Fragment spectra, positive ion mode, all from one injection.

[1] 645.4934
67.055	503 (C5H7+)
79.054	305 (C6H7+)
81.070	965 (C6H9+)
93.070	419 (C7H9+)
95.086	999 (C7H11+)
105.070	501 (C8H9+)
107.086	371 (C8H11+)
109.101	632 (C8H13+)
119.086	330 (C9H11+)
121.101	832 (C9H13+)
123.117	315 (C9H15+)
131.086	334 (C10H11+)
133.101	381
135.117	695 (C10H15+)
145.101	378 (C11H13+)
147.117	345 (C11H15+)
149.133	400 (C11H17+)
369.352	256
Interpretation: Tentative composition C36H69O9+. Another ion of the same compound would help confirm this. Retention 206 s.

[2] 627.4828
67.055	519 (C5H7+)
79.054	340 (C6H7+)
81.070	999 (C6H9+)
93.070	469 (C7H9+)
95.086	982 (C7H11+)
105.070	507 (C8H9+)
107.085	435 (C8H11+)
109.101	605 (C8H13+)
119.086	367 (C9H11+)
121.101	880 (C9H13+)
123.117	309 (C9H15+)
131.086	341 (C10H11+)
133.101	392
135.117	704 (C10H15+)
145.101	391 (C11H13+)
147.117	351 (C11H15+)
149.133	393 (C11H17+)
369.352	274
Interpretation: C36H67O8+; most likely C36H66O8 as [M+H]+. No structure assigned. Retention 206 s.

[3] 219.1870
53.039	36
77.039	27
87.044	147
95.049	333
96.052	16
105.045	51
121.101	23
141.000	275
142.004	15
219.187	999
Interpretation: Low-mass fragments fit 121.101 C9H13+, 105.045 C6H5N2+, 77.039 C6H5+, 53.039 C4H5+. Retention 210 s.

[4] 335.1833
69.070	88 (C5H9+)
73.029	89 (C3H5O2+)
79.054	276 (C6H7+)
81.070	144 (C6H9+)
89.060	447
93.070	162 (C7H9+)
95.049	84 (C6H7O+)
95.086	150 (C7H11+)
105.070	89 (C8H9+)
107.049	350 (C7H7O+)
107.085	122 (C8H11+)
109.065	87 (C7H9O+)
119.086	114 (C9H11+)
133.086	100
135.044	218 (C8H7O2+)
135.081	146 (C9H11O+)
147.081	82 (C10H11O+ loss of C7H17NaO4)
335.183	999 (C17H28NaO5+ (precursor))
Interpretation: C17H28NaO5+; most likely C17H28O5 as [M+Na]+. No structure assigned. This scan alone may not settle the call. Retention 210 s.

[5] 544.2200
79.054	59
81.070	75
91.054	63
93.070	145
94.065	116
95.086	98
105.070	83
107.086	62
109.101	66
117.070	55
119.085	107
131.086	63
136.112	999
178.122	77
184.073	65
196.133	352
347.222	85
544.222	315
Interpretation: Tentative formulas, best first: C25H38NO10S+ (score 0.71, explains 97%). If C25H38NO10S+: peaks explained: 347.222 C21H31O4+, 196.133 C11H18NO2+, 178.122 C11H16NO+, 136.112 C9H14N+, 131.086 C10H11+, 119.085 C9H11+, 117.070 C9H9+, 109.101 C8H13+, 107.086 C8H11+, 105.070 C8H9+, 95.086 C7H11+, 94.065 C6H8N+, 93.070 C7H9+, 91.054 C7H7+, 81.070 C6H9+, 79.054 C6H7+. Retention 212 s.

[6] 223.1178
73.029	859 (C3H5O2+ loss of C6H14O4)
73.065	84 (C4H9O+ loss of C5H10O5)
89.060	542 (C4H9O2+ loss of C5H10O4)
113.964	43
117.091	63 (C6H13O2+ loss of C3H6O4)
123.080	55 (C8H11O+ loss of CH8O5)
133.086	177
149.023	999
155.975	47
177.055	229
195.123	73 (C8H19O5+ loss of CO)
200.973	45
Interpretation: Ion formula C9H19O6+; adduct and structure open. Class: Carboxylic acids and derivatives. Retention 213 s.

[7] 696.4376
87.044	165 (C4H7O2+)
89.060	999 (C4H9O2+ (*CCOCCO))
131.070	47 (C6H11O3+)
133.086	550
177.112	127 (C8H17O4+ (*CCOCCOCCOCCO))
184.074	55
Interpretation: Likely HO-PEG15-OH, OCCOCCOCCOCCOCCOCCOCCOCCOCCOCCOCCOCCOCCOCCOCCO (C30H62O16, [M+NH4]+). Class: Organooxygen compounds. Retention 214 s.
Possible structures for C30H62O16 [M+NH4]+ (probability): HO-PEG15-OH, OCCOCCOCCOCCOCCOCCOCCOCCOCCOCCOCCOCCOCCOCCOCCO (89%); none of these (11%)

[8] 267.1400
73.029	884 (C3H5O2+ loss of C12H18S)
81.070	130 (C6H9+ loss of C9H14O2S)
89.060	999
93.070	65 (C7H9+ loss of C8H14O2S)
95.086	88 (C7H11+ loss of C8H12O2S)
107.085	177 (C8H11+ loss of C7H12O2S)
109.065	102 (C7H9O+ loss of C8H14OS)
109.101	69 (C8H13+ loss of C7H10O2S)
111.044	122 (C6H7O2+ loss of C9H16S)
133.086	397
137.060	978 (C8H9O2+ loss of C7H14S)
175.148	70 (C13H19+ loss of C2H4O2S)
185.132	91 (C14H17+ loss of CH6O2S)
203.143	116 (C14H19O+ loss of CH4OS)
213.128	93 (C15H17O+ loss of H6OS)
231.138	76 (C15H19O2+ loss of H4S)
239.149	126
249.148	355
Interpretation: Tentative composition C15H23O2S+. Another ion of the same compound would help confirm this. Retention 214 s.

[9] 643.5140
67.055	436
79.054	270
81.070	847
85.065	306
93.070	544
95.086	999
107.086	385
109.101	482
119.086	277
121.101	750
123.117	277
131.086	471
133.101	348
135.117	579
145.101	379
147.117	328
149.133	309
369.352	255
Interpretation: Tentative formulas, best first: C37H71O8+ (score 0.87, explains 96%). If right, neutral C37H70O8, [M+H]+. If C37H71O8+: assigned ions: 149.133 C11H17+, 147.117 C11H15+, 145.101 C11H13+, 135.117 C10H15+, 131.086 C10H11+, 123.117 C9H15+, 121.101 C9H13+, 119.086 C9H11+, 109.101 C8H13+, 107.086 C8H11+, 95.086 C7H11+, 93.070 C7H9+, 85.065 C5H9O+, 81.070 C6H9+, 79.054 C6H7+, 67.055 C5H7+. Retention 217 s.

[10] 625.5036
67.055	413 (C5H7+)
79.054	253 (C6H7+)
81.070	847 (C6H9+)
85.065	283 (C5H9O+)
91.054	256 (C7H7+)
93.070	605 (C7H9+)
95.086	999 (C7H11+)
105.070	263 (C8H9+)
107.086	411 (C8H11+)
109.101	508 (C8H13+)
119.086	286 (C9H11+)
121.101	715 (C9H13+)
131.085	505 (C10H11+)
133.101	361
135.117	551 (C10H15+)
145.101	393 (C11H13+)
147.117	326 (C11H15+)
149.132	305 (C11H17+)
Interpretation: Tentative composition C37H69O7+. Retention 217 s.

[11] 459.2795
87.044	75 (C4H7O2+)
89.060	999 (C4H9O2+)
133.086	512
177.112	116 (C8H17O4+)
Interpretation: [M+H]+ of C20H42O11; best candidate, uncertain: decaethylene glycol, OCCOCCOCCOCCOCCOCCOCCOCCOCCOCCO. Class: Organooxygen compounds. Retention 218 s.
Possible structures for C20H42O11 [M+H]+ (probability): decaethylene glycol, OCCOCCOCCOCCOCCOCCOCCOCCOCCOCCO (67%); none of these (33%)

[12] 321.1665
67.055	142 (C5H7+)
79.054	226 (C6H7+)
81.070	142 (C6H9+)
83.049	404 (C5H7O+)
91.054	130 (C7H7+)
93.070	260 (C7H9+)
95.086	155 (C7H11+)
107.049	121 (C7H7O+)
107.086	142 (C8H11+)
109.101	138 (C8H13+)
119.086	156 (C9H11+)
121.101	182 (C9H13+)
131.086	112 (C10H11+ loss of C6H15NaO5)
133.101	143
149.096	238 (C10H13O+ loss of C6H13NaO4)
209.152	120 (C11H22NaO2+ loss of C5H4O3)
289.180	114
321.167	999 (C16H26NaO5+ (precursor))
Interpretation: C16H26NaO5+; most likely C16H26O5 as [M+Na]+. No structure assigned. Retention 219 s.

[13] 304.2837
56.050	169 (C3H6N+)
57.070	168 (C4H9+)
58.066	196 (C3H8N+)
71.086	162 (C5H11+)
74.060	276 (C3H8NO+)
81.070	75 (C6H9+)
85.101	97 (C6H13+)
91.054	137 (C7H7+)
95.086	71 (C7H11+)
105.070	56 (C8H9+ loss of C9H29NO3)
107.085	57 (C8H11+ loss of C9H27NO3)
109.065	57 (C7H9O+ loss of C10H29NO2)
109.101	55 (C8H13+ loss of C9H25NO3)
118.086	54 (C5H12NO2+ loss of C12H26O)
119.085	58 (C9H11+ loss of C8H27NO3)
122.081	626 (C4H12NO3+ loss of C13H26)
212.237	55 (C14H30N+ loss of C3H8O3)
304.283	999 (C17H38NO3+ (precursor))
Interpretation: [M+H]+ of C17H37NO3; a weak lead is N,N-bis(2-hydroxyethyl)tridecan-1-amine oxide, CCCCCCCCCCCCC[N+]([O-])(CCO)CCO or something close to it. Retention 219 s.
Possible structures for C17H37NO3 [M+H]+ (probability): N,N-bis(2-hydroxyethyl)tridecan-1-amine oxide, CCCCCCCCCCCCC[N+]([O-])(CCO)CCO (56%); none of these (44%)

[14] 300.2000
57.034	68 (C3H5O+)
81.070	54 (C6H9+)
87.044	60 (C4H7O2+)
89.060	999 (C4H9O2+ (*CCOCCO))
95.086	45 (C7H11+)
107.086	41 (C8H11+ loss of C4H19NO7)
109.065	78 (C7H9O+ loss of C5H21NO6)
113.060	64 (C6H9O2+ loss of C6H21NO5)
129.070	40 (C10H9+ loss of C2H21NO7)
131.086	40 (C10H11+ loss of C2H19NO7)
133.086	570
157.101	53 (C12H13+ loss of H17NO7)
161.096	53 (C11H13O+ loss of CH17NO6)
169.101	49
177.112	141
195.120	43
235.133	166
283.174	359 (C12H27O7+ loss of NH3)
Interpretation: Likely Hexaethylene glycol, OCCOCCOCCOCCOCCOCCO (C12H26O7, [M+NH4]+). Class: Organooxygen compounds. Retention 221 s.
Possible structures for C12H26O7 [M+NH4]+ (probability): Hexaethylene glycol, OCCOCCOCCOCCOCCOCCO (89%); none of these (11%)

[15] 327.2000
73.029	67 (C3H5O2+)
87.044	40 (C4H7O2+)
89.060	999 (C4H9O2+ (*CCOCCO))
98.984	291
133.086	532
174.992	52
177.112	101 (C8H17O4+ (*CCOCCOCCOCCO))
283.175	51 (C12H27O7+ loss of C2H4O)
Interpretation: Likely heptaethylene glycol, OCCOCCOCCOCCOCCOCCOCCO (C14H30O8, [M+H]+). Class: Organooxygen compounds. Retention 222 s.
Possible structures for C14H30O8 [M+H]+ (probability): heptaethylene glycol, OCCOCCOCCOCCOCCOCCOCCO (73%); none of these (27%)

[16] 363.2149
57.070	142 (C4H9+)
67.055	101 (C5H7+)
81.070	109 (C6H9+)
85.065	169 (C5H9O+)
89.060	174
93.070	104 (C7H9+)
95.086	97 (C7H11+)
105.070	78 (C8H9+)
107.085	76 (C8H11+)
109.065	97 (C7H9O+)
109.101	121 (C8H13+)
133.086	89
133.101	83
135.081	96 (C9H11O+)
149.023	101 (C8H5O3+)
275.162	115
305.157	80
363.215	999 (C21H31O5+ (precursor))
Interpretation: C21H31O5+; most likely C21H30O5 as [M+H]+. No structure assigned. This scan alone may not settle the call. Retention 224 s.

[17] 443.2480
69.070	45 (C5H9+)
73.029	999 (C3H5O2+)
81.070	109 (C6H9+)
83.086	57 (C6H11+)
87.044	54 (C4H7O2+)
89.060	932 (C4H9O2+)
93.070	50 (C7H9+)
95.086	92 (C7H11+)
105.070	46 (C8H9+)
107.085	58 (C8H11+)
109.101	60 (C8H13+)
119.086	47 (C9H11+)
121.101	44 (C9H13+)
123.117	50 (C9H15+)
133.065	50 (C9H9O+)
133.086	416
177.112	77 (C8H17O4+)
271.227	200 (C16H31O3+ loss of C3H8O8)
Interpretation: C19H39O11+; most likely C19H38O11 as [M+H]+. No structure assigned. Retention 224 s.
Possible structures for C19H38O11 [M+H]+ (probability): O=COCCOCCOCCOCCOCCOCCOCCOCCOCCO (in silico) (17%); O=C(O)CCOCCOCCOCCOCCOCCOCCOCCOCCO (5%); none of these (78%)

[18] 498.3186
60.081	56 (C3H10N+)
86.096	175 (C5H12N+)
97.101	41 (C7H13+)
104.107	999 (C5H14NO+)
125.000	72 (C2H6O4P+)
184.073	997 (C5H15NO4P+)
448.281	52 (C22H43NO6P+ loss of CH6O2)
498.319	190 (C23H49NO8P+ (precursor))
Interpretation: Tentatively the lipid LPC 15:0;O (C23H48NO8P, [M+H]+). Retention 225 s.

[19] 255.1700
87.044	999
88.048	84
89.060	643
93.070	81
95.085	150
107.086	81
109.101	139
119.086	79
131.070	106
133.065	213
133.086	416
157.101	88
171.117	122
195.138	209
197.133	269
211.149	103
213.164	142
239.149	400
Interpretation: Low-mass fragments fit 131.070 C6H11O3+, 119.086 C9H11+, 109.101 C8H13+, 107.086 C8H11+, 95.085 C7H11+, 93.070 C7H9+, 89.060 C4H9O2+, 87.044 C4H7O2+. Often a marker: 89.060 (polyethylene glycol unit); isomers are possible. Tentative formulas, best first: C13H23N2O3+ (score 0.31, explains 75%). Retention 226 s.

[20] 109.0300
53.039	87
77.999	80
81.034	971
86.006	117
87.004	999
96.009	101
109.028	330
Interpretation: C6H5O2+; most likely C6H4O2 as [M+H]+. No structure assigned. Retention 227 s.

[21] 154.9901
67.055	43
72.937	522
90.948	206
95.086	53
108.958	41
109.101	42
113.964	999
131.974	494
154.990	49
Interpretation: Likely inorganic or metal-containing ion. Retention 229 s.

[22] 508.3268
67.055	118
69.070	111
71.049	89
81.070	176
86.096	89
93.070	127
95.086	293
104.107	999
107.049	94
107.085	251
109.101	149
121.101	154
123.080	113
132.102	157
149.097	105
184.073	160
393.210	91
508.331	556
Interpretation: Tentative formulas, best first: C28H46NO7+ (score 0.89, explains 92%). If C28H46NO7+: fragment formulas: 149.097 C10H13O+, 132.102 C6H14NO2+, 123.080 C8H11O+, 121.101 C9H13+, 109.101 C8H13+, 107.085 C8H11+, 107.049 C7H7O+, 104.107 C5H14NO+, 95.086 C7H11+, 93.070 C7H9+, 86.096 C5H12N+, 81.070 C6H9+, 71.049 C4H7O+, 69.070 C5H9+, 67.055 C5H7+. Retention 230 s.

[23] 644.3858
57.070	87 (C4H9+)
69.070	51 (C5H9+)
71.086	101 (C5H11+)
81.070	66 (C6H9+)
85.029	112 (C4H5O2+)
85.101	77 (C6H13+)
91.039	101 (C3H7O3+)
95.086	136 (C7H11+)
97.028	53 (C5H5O2+)
109.101	97 (C8H13+)
123.117	55 (C9H15+)
127.039	54 (C6H7O3+)
145.049	88 (C6H9O4+)
163.060	69 (C6H11O5+)
211.206	267 (C14H27O+)
285.242	999 (C17H33O3+)
286.247	69
303.252	246 (C17H35O4+)
Interpretation: Tentative composition C29H58NO14+. Retention 230 s.

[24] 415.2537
87.044	57 (C4H7O2+)
89.060	999 (C4H9O2+ (*CCOCCO))
119.086	960 (C9H11+)
120.089	42
133.086	519
135.080	47 (C9H11O+)
177.112	110 (C8H17O4+ (*CCOCCOCCOCCO))
Interpretation: Likely Nonaethylene glycol, OCCOCCOCCOCCOCCOCCOCCOCCOCCO (C18H38O10, [M+H]+). Class: Organooxygen compounds. Retention 234 s.
Possible structures for C18H38O10 [M+H]+ (probability): Nonaethylene glycol, OCCOCCOCCOCCOCCOCCOCCOCCOCCO (88%); none of these (12%)

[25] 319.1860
55.055	273 (C4H7+)
56.050	352 (C3H6N+)
56.063	147
81.070	118 (C6H9+)
83.049	346 (C5H7O+)
83.086	120 (C6H11+)
84.045	895 (C4H6NO+)
86.060	299 (C4H8NO+)
89.060	130 (C4H9O2+)
107.085	283 (C8H11+)
109.101	102 (C8H13+)
115.039	126 (C5H7O3+)
122.109	309
123.117	999 (C9H15+ loss of C5H12N2O6)
125.096	565 (C8H13O+ loss of C6H14N2O5)
140.120	139
170.118	259 (C9H16NO2+ loss of C5H11NO4)
319.189	123 (C14H27N2O6+ (precursor))
Interpretation: C14H27N2O6+; most likely C14H23NO6 as [M+NH4]+. No structure assigned. Another ion of the same compound would help confirm this. Retention 236 s.

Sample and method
Source given for the study: environmental samples
Mass spectrometer: Q Exactive
Preparation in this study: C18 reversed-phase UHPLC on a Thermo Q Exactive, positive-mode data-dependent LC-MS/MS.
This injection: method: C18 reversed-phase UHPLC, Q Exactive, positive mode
Study: EMP 500 Metabolomics
